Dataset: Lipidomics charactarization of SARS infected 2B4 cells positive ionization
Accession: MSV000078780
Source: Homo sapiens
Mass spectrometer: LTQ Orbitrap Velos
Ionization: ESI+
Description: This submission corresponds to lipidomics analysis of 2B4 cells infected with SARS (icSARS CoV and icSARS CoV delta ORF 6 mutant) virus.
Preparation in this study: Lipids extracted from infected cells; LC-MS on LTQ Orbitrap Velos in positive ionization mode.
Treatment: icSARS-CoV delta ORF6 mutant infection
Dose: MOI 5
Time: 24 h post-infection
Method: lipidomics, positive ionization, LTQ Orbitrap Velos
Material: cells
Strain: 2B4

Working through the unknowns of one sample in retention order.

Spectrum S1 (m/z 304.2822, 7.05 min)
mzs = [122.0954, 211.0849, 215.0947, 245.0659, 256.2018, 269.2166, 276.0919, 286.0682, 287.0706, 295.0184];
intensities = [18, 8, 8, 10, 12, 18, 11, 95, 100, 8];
The ion is C17H38NO3+. This scan alone may not settle the call. Some main peaks are unassigned, so the spectrum may be mixed.

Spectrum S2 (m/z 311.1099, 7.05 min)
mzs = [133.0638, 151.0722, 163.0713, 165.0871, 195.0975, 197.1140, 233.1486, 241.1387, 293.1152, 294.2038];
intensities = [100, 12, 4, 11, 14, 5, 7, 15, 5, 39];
Tentative composition C16H15N4O3+. This scan alone may not settle the call. Estimated probability 0.63.
Annotated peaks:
- m/z 133.0638 C9H9O+
- m/z 151.0722 C7H9N3O+•

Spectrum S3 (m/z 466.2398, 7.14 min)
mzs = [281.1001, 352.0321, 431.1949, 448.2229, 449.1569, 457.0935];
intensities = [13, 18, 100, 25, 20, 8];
Tentative composition C24H36NO8+. This scan alone may not settle the call.

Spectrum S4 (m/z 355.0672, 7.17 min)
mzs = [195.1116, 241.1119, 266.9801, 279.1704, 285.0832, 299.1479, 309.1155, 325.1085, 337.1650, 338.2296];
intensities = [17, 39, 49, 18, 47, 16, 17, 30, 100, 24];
Likely siloxane background ion. This scan alone may not settle the call. Estimated probability 0.93.

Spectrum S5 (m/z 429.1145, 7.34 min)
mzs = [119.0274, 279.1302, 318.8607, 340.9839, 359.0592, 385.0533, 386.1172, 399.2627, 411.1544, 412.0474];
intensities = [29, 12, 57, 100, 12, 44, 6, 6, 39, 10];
Tentative composition C22H21O9+. This scan alone may not settle the call. Some main peaks are unassigned, so the spectrum may be mixed.

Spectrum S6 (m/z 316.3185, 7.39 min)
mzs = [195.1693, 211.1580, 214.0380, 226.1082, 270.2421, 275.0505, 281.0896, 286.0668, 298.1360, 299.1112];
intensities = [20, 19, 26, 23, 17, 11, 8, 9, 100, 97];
Tentative composition C19H42NO2+. Some main peaks are unassigned, so the spectrum may be mixed.

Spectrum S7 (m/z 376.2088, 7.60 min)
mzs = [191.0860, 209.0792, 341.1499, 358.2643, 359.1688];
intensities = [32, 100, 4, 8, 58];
[M+NH4]+ of C21H26O5, probably Bisphenol A (2,3-dihydroxypropyl) glycidyl ether, CC(C)(c1ccc(OCC(O)CO)cc1)c1ccc(OCC2CO2)cc1. Likely class: Benzene and substituted derivatives. This scan alone may not settle the call. Estimated probability 0.76.
Annotated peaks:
- m/z 209.0792 C11H13O4+
Ranked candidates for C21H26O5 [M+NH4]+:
- Bisphenol A (2,3-dihydroxypropyl) glycidyl ether, CC(C)(c1ccc(OCC(O)CO)cc1)c1ccc(OCC2CO2)cc1 0.76
- other 0.24

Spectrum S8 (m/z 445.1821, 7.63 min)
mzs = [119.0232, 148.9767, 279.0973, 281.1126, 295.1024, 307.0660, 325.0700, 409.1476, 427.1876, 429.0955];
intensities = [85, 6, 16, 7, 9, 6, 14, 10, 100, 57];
The ion is C24H29O8+. This scan alone may not settle the call. Some main peaks are unassigned, so the spectrum may be mixed.

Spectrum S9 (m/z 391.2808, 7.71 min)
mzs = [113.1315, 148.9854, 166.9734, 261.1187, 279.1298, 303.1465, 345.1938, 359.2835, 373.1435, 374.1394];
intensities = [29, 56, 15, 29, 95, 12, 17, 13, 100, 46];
Tentative composition C24H39O4+. Some main peaks are unassigned, so the spectrum may be mixed.

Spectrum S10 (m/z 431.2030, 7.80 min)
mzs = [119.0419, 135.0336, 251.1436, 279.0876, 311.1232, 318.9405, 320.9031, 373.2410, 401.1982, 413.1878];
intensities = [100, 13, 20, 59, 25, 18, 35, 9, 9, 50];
Tentative composition C24H31O7+. This scan alone may not settle the call. Some main peaks are unassigned, so the spectrum may be mixed.

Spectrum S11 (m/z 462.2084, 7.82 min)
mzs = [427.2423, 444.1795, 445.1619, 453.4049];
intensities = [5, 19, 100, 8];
Tentative composition C24H32NO8+. This ion alone may not settle the call. Some main peaks are unassigned, so the spectrum may be mixed.

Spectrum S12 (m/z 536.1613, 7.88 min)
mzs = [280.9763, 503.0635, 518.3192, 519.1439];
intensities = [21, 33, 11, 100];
Likely siloxane background ion. This scan alone may not settle the call. Estimated probability 0.93.

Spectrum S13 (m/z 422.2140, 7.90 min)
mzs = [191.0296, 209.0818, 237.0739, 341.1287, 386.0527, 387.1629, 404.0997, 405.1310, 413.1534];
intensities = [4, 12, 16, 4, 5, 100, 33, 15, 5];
The ion is C22H32NO7+. This scan alone may not settle the call. Some main peaks are unassigned, so the spectrum may be mixed.

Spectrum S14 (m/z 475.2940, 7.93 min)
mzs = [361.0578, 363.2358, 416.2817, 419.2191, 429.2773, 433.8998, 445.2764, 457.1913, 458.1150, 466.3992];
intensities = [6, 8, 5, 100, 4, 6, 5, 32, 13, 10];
Tentative composition C28H44O4P+. This scan alone may not settle the call. Some main peaks are unassigned, so the spectrum may be mixed.

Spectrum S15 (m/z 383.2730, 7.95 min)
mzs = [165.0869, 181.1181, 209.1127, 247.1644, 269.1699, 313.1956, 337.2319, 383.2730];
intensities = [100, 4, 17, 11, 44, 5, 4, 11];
Tentative formulas, best first: C20H40NaO5+ 0.18.
